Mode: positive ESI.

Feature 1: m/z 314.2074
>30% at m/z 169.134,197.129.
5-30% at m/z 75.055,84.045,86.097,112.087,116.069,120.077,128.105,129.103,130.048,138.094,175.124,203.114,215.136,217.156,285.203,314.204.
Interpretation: C15H28N3O4+; most likely C15H27N3O4 as [M+H]+. No structure assigned. (p = 0.79). tR 71 s.
Assigned peaks: 314.204: C15H28N3O4+ precursor; 217.156: C13H19N3+•; 197.129: C10H17N2O2+ (C5H11NO2 lost); 169.134: C9H17N2O+ (C6H11NO3 lost); 130.048: C5H8NO3+ (C10H20N2O lost); 112.087: C5H10N3+; 86.097: C5H12N+; 75.055: C2H7N2O+
Structure candidates for C15H27N3O4 [M+H]+, most likely first: 19% Pro-Val-Val, CC(C)C(NC(=O)C(NC(=O)C1CCCN1)C(C)C)C(=O)O; 3% CC=C(N)C(=O)NC(CC(C)C)C(=O)NC(C(=O)O)C(C)C (in silico); 78% something else

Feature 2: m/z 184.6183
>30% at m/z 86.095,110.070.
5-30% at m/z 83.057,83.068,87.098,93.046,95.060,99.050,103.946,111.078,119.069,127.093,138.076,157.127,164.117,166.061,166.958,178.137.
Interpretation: Not annotated. tR 71 s.

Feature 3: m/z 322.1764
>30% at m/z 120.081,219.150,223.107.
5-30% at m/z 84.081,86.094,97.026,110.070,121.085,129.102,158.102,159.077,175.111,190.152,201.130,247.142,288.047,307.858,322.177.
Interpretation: [M+H]+ of C16H23N3O4; a weak lead is Val-Phe-Gly, CC(C)C(N)C(=O)NC(Cc1ccccc1)C(=O)NCC(=O)O or something close to it. Class: Polypeptides. (p = 0.51). tR 71 s.
Assigned peaks: 322.177: C16H24N3O4+ precursor; 247.142: C14H19N2O2+ (C2H5NO2 lost); 223.107: C11H15N2O3+ (C5H9NO lost); 219.150: C13H19N2O+ (C3H5NO3 lost); 175.111: C12H15O+ (C4H9N3O3 lost); 159.077: C6H11N2O3+ (C10H13NO lost); 110.070: C5H8N3+; 84.081: C5H10N+
Structure candidates for C16H23N3O4 [M+H]+, most likely first: 42% Val-Phe-Gly, CC(C)C(N)C(=O)NC(Cc1ccccc1)C(=O)NCC(=O)O; 10% Phe-Val-Gly, CC(C)C(NC(=O)C(N)Cc1ccccc1)C(=O)NCC(=O)O; 48% something else

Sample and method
Organism listed for the study: Homo sapiens
Acquired on: maXis
Preparation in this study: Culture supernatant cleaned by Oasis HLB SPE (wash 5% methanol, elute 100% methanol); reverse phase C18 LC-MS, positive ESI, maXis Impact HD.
Run details: strain: Actinomyces sp. F0332; medium: reinforced clostridial medium; material: culture supernatant; method: C18 reverse phase, positive ESI, maXis Impact HD; extract: SPE, 100% methanol elution; setting: aerobic
Dataset: HMP cultures full set
Tags: bacteria, cultures, gut
Accession: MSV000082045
